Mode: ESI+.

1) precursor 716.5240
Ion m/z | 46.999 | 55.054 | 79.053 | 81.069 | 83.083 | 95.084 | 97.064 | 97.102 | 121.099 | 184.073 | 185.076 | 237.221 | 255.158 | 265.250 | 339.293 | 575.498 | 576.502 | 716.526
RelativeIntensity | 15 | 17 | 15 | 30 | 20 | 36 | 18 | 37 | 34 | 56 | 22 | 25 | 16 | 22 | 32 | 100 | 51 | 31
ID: Tentative composition C39H75NO8P+. Class: Glycerophospholipids. Confidence 0.89. Elutes at 24.2 min.
Peaks:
  716.526 precursor
  575.498 C37H67O4+
  339.293 C24H37N+•
  255.158 C14H23O4+
  237.221 C16H29O+
  184.073 C5H15NO4P+
  97.064 C6H9O+
  81.069 C6H9+
  55.054 C4H7+

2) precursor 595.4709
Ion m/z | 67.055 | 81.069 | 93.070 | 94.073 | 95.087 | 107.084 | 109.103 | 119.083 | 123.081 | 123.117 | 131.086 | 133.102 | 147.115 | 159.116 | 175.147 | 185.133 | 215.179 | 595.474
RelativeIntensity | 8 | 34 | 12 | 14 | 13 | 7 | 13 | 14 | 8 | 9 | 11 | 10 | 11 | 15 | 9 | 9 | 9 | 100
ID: Tentative composition C39H63O4+. Elutes at 24.2 min.

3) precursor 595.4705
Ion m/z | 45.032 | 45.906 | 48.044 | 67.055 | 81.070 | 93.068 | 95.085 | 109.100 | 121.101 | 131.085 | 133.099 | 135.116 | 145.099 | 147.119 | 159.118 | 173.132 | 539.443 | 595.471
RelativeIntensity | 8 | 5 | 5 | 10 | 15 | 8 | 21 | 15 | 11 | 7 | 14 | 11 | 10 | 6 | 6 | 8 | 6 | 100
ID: The ion is C39H63O4+. Elutes at 24.2 min.

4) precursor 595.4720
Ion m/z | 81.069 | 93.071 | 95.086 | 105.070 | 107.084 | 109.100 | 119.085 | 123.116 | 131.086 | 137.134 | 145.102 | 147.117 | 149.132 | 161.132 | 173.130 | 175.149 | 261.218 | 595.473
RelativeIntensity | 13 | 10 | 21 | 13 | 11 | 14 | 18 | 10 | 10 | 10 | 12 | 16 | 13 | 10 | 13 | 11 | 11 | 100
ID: Tentative composition C39H63O4+. Elutes at 24.3 min.

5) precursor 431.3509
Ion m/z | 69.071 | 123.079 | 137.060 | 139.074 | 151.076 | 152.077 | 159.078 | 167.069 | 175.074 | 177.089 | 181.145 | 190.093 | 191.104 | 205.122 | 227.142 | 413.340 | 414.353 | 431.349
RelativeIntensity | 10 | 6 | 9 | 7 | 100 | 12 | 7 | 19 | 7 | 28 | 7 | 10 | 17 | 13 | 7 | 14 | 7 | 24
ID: Tentative composition C28H47O3+. Elutes at 24.3 min.

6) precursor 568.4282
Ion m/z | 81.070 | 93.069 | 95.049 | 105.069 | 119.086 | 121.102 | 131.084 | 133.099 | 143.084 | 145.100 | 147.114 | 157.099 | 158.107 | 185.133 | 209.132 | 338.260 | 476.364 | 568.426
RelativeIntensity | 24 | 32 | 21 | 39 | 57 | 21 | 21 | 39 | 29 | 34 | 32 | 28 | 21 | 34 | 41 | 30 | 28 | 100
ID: By mass alone: 145.100 C11H13+, 131.084 C10H11+, 119.086 C9H11+, 105.069 C8H9+, 93.069 C7H9+, 81.070 C6H9+. Formula: undetermined. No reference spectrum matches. Elutes at 24.3 min.

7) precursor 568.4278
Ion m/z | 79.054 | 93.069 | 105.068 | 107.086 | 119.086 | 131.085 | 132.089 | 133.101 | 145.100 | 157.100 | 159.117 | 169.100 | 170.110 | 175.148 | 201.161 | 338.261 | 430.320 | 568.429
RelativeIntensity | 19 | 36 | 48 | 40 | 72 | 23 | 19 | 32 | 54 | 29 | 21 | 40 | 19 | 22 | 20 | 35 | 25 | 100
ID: By mass alone: 169.100 C13H13+, 159.117 C12H15+, 157.100 C12H13+, 145.100 C11H13+, 133.101 C10H13+, 131.085 C10H11+, 119.086 C9H11+, 107.086 C8H11+, 93.069 C7H9+, 79.054 C6H7+. Formula: undetermined. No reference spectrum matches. Elutes at 24.3 min.

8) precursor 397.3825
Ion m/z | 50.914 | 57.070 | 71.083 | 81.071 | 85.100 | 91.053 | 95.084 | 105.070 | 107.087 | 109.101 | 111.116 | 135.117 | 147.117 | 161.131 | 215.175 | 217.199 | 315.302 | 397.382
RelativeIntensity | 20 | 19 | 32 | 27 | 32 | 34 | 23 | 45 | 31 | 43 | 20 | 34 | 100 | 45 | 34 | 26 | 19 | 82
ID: The ion is C29H49+. Elutes at 24.3 min.

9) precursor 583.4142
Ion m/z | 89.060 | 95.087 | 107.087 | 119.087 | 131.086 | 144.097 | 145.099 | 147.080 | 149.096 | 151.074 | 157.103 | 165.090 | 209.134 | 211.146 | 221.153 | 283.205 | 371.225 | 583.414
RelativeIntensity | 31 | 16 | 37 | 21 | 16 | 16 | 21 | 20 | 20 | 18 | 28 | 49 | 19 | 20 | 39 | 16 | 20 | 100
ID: Tentative composition C40H55O3+. This scan alone may not settle the call. Elutes at 24.4 min.

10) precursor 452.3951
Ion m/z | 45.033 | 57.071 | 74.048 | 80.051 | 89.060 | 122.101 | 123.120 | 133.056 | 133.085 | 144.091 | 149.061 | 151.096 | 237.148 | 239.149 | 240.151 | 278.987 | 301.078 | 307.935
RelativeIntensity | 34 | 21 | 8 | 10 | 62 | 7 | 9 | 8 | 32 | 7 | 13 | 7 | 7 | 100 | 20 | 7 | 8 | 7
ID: Tentative composition C24H54NO6+. This scan alone may not settle the call. Confidence 0.73. Elutes at 24.4 min.
Chance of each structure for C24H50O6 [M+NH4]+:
  CCCCCCCCCCCCCCOCCOCCOCCOCCOCCO, p=0.24
  none of these, p=0.76
Peaks:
  239.149 C10H23O6+
  151.096 C6H15O4+
  57.071 C4H9+
  45.033 C2H5O+

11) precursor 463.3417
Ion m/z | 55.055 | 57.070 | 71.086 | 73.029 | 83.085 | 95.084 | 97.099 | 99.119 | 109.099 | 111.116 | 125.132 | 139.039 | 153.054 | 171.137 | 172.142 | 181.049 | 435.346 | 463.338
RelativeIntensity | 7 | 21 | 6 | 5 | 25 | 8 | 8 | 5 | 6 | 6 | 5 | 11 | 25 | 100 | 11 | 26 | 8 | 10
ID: The ion is C28H47O5+. This scan alone may not settle the call. Confidence 0.96. Elutes at 24.4 min.
Peaks:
  463.338 precursor
  435.346 C27H47O4+ loss of CO
  181.049 C9H9O4+
  171.137 C10H19O2+
  153.054 C8H9O3+
  139.039 C7H7O3+
  125.132 C9H17+
  111.116 C8H15+
  83.085 C6H11+
  57.070 C4H9+

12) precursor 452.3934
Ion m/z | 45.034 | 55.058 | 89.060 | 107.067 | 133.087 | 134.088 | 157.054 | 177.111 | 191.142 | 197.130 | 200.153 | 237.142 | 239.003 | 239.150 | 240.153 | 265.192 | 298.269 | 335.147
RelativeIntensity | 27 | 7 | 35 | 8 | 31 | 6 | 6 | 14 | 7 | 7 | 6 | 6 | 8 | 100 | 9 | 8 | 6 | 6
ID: Tentative composition C24H54NO6+. This scan alone may not settle the call. Elutes at 24.4 min.

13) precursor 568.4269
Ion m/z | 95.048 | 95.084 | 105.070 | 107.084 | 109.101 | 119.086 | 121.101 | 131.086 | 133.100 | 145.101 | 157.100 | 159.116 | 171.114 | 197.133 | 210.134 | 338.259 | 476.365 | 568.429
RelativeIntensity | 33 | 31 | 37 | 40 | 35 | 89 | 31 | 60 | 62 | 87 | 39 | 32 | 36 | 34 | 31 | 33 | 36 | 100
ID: By mass alone: 159.116 C12H15+, 157.100 C12H13+, 145.101 C11H13+, 133.100 C10H13+, 131.086 C10H11+, 121.101 C9H13+, 119.086 C9H11+, 109.101 C8H13+. Formula: undetermined. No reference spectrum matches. Elutes at 24.4 min.

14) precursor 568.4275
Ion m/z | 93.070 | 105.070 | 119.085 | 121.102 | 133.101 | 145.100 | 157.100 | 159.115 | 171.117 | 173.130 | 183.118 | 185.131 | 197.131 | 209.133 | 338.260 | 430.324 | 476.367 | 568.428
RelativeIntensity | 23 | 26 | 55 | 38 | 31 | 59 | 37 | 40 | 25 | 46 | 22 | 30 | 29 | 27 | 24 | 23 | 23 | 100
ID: By mass alone: 171.117 C13H15+, 159.115 C12H15+, 145.100 C11H13+, 133.101 C10H13+, 119.085 C9H11+, 105.070 C8H9+, 93.070 C7H9+. Formula: undetermined. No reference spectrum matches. Elutes at 24.4 min.

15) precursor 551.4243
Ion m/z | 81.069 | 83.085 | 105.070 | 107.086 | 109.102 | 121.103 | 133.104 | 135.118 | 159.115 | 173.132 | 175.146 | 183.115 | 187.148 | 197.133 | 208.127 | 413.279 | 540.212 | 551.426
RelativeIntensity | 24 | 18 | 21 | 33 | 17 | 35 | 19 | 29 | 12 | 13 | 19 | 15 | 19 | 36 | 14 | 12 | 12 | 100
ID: Tentative composition C40H55O+. Elutes at 24.4 min.

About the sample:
Sample origin: Nepenthes x ventrata
Instrument: Bruker Daltonics maXis series
Treatment: untreated (no prey)
Time: 72 h
Material: leaf blade
Method: concentrated injection, positive mode
Extract: polar (methanol buffer)
Project: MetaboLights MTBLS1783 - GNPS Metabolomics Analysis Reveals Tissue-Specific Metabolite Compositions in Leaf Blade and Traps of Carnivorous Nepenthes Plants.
Tags: GNPS Metabolomics MetaboLights
